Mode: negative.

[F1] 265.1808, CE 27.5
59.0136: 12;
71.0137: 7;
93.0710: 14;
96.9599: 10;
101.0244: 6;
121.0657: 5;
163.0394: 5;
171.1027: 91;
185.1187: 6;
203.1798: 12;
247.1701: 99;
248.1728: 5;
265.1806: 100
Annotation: C16H25O3-; most likely C16H26O3 as [M-H]-. No structure assigned. Class: Fatty Acyls.
Assigned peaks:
265.1806 C16H25O3- precursor
247.1701 C16H23O2- (loss of H2O)
185.1187 C10H17O3- (loss of C6H8)
171.1027 C9H15O3- (loss of C7H10)
121.0657 C8H9O-
101.0244 C4H5O3-
93.0710 C7H9-
71.0137 C3H3O2-
59.0136 C2H3O2-

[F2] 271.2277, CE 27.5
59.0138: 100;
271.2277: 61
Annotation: Ion formula probably C16H31O3-.
Assigned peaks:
271.2277 C16H31O3- precursor
59.0138 C2H3O2-

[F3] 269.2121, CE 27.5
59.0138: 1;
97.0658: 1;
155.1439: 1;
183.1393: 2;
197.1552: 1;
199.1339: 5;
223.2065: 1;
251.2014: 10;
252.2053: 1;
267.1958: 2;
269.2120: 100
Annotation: Tentatively the lipid FA 16:1;O (C16H30O3, [M-H]-).
Assigned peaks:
269.2120 C16H29O3- precursor
251.2014 C16H27O2- (loss of H2O)
223.2065 C15H27O- (loss of CH2O2)
199.1339 C11H19O3- (loss of C5H10)
197.1552 C12H21O2- (loss of C4H8O)
183.1393 C11H19O2- (loss of C5H10O)
155.1439 C10H19O-
97.0658 C6H9O-
59.0138 C2H3O2-

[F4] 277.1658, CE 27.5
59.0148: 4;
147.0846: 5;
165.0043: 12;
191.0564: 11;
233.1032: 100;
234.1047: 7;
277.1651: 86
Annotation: Formula candidates: C13H25O6- (score 0.69, explains 43%). Top candidate: [M-H]- of C13H26O6. If C13H25O6-: fragments: 233.1032 C10H17O6-, 191.0564 C7H11O6-, 59.0148 C2H3O2-.

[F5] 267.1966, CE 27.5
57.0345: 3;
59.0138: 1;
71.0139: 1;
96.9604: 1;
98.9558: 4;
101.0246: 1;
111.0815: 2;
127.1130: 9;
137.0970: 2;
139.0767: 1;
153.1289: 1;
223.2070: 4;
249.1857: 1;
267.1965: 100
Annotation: Tentatively the lipid FA 16:2;O (C16H28O3, [M-H]-).
Assigned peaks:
267.1965 C16H27O3- precursor
249.1857 C16H25O2- (loss of H2O)
223.2070 C15H27O- (loss of CO2)
153.1289 C10H17O-
139.0767 C8H11O2-
137.0970 C9H13O-
127.1130 C8H15O-
111.0815 C7H11O-
101.0246 C4H5O3-
71.0139 C3H3O2-
59.0138 C2H3O2-
57.0345 C3H5O-

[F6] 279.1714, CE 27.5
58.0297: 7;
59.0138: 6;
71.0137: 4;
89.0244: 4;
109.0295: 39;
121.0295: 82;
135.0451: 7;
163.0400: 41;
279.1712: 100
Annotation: C15H23N2O3-; most likely C15H24N2O3 as [M-H]-. No structure assigned.
Assigned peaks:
279.1712 C15H23N2O3- precursor
163.0400 C9H7O3-
135.0451 C8H7O2-
121.0295 C7H5O2-
109.0295 C6H5O2-
89.0244 C3H5O3-
71.0137 C3H3O2-
59.0138 C2H3O2-
58.0297 C2H4NO-

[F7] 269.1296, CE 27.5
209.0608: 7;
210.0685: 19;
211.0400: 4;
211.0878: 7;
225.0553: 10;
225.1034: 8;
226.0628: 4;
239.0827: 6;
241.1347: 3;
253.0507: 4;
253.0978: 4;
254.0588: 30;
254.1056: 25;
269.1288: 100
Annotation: Ion formula probably C16H17N2O2-.

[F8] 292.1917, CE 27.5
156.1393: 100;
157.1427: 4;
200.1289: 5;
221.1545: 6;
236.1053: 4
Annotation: Likely Nonivamide, CCCCCCCCC(=O)NCc1ccc(O)c(OC)c1 (C17H27NO3, [M-H]-). Class: Phenols.
Assigned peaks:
221.1545 C14H21O2- (loss of C3H5NO)
200.1289 C10H18NO3- (loss of C7H8)
156.1393 C9H18NO-
Possible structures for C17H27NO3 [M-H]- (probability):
Nonivamide, CCCCCCCCC(=O)NCc1ccc(O)c(OC)c1: 0.74
Nordihydrocapsaicin, COc1cc(CNC(=O)CCCCCC(C)C)ccc1O: 0.16
not listed: 0.10

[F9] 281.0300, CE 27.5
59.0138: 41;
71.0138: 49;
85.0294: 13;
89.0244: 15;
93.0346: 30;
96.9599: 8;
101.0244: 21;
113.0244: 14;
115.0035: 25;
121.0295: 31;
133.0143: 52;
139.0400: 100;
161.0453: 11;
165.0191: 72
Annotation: C12H9O8-; most likely C12H10O8 as [M-H]-. No structure assigned.
Assigned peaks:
165.0191 C8H5O4-
133.0143 C4H5O5-
121.0295 C7H5O2-
115.0035 C4H3O4-
113.0244 C5H5O3-
101.0244 C4H5O3-
93.0346 C6H5O-
85.0294 C4H5O2-
71.0138 C3H3O2-
59.0138 C2H3O2-
Possible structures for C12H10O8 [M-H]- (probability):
2-(2-carboxybenzoyl)oxybutanedioic acid, O=C(O)CC(OC(=O)c1ccccc1C(=O)O)C(=O)O: 0.19
2-(3-carboxybenzoyl)oxybutanedioic acid, O=C(O)CC(OC(=O)c1cccc(C(=O)O)c1)C(=O)O: 0.08
2-(4-carboxybenzoyl)oxybutanedioic acid, O=C(O)CC(OC(=O)c1ccc(C(=O)O)cc1)C(=O)O: 0.05
not listed: 0.68

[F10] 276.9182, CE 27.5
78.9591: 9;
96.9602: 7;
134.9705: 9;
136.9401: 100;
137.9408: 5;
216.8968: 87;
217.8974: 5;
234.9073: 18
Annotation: Reads as inorganic or metal-containing ion.

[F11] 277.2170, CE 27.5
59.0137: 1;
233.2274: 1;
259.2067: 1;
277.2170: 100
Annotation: C18H29O2-; most likely C18H30O2 as [M-H]-. No structure assigned. Class: Fatty Acyls.
Assigned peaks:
277.2170 C18H29O2- precursor
259.2067 C18H27O- (loss of H2O)
233.2274 C17H29- (loss of CO2)
59.0137 C2H3O2-

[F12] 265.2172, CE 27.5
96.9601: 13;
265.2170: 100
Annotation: Ion formula probably C17H29O2-.

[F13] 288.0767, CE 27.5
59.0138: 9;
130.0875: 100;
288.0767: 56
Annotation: Low-mass fragments fit 130.0875 C6H12NO2-, 59.0138 C2H3O2-. Formula candidates: C8H18NO8S- (score 0.20, explains 81%).

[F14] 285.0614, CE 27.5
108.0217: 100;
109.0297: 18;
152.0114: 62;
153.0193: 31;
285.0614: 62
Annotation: [M-H]- of C12H14O8; a weak lead is O=C(O)c1cc(OC2OCC(O)C(O)C2O)ccc1O or something close to it. Class: Organooxygen compounds.
Assigned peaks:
285.0614 C12H13O8- precursor
153.0193 C7H5O4-
152.0114 C7H4O4-•
109.0297 C6H5O2-
108.0217 C6H4O2-•
Possible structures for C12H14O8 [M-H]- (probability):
O=C(O)c1cc(OC2OCC(O)C(O)C2O)ccc1O: 0.41
2,3-dihydroxybenzoic acid, O=C(O)c1cccc(OC2OCC(O)C(O)C2O)c1O: 0.04
not listed: 0.55

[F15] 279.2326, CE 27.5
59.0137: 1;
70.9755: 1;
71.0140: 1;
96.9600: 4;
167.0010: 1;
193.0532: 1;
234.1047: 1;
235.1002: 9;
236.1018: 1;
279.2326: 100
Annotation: Low-mass fragments fit 71.0140 C3H3O2-, 59.0137 C2H3O2-.

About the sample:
Study organism: Ficus carica
Mass spectrometer: Q Exactive
Title: Reference metabolome of Ficus carica, several tissues, redundant spectra removed
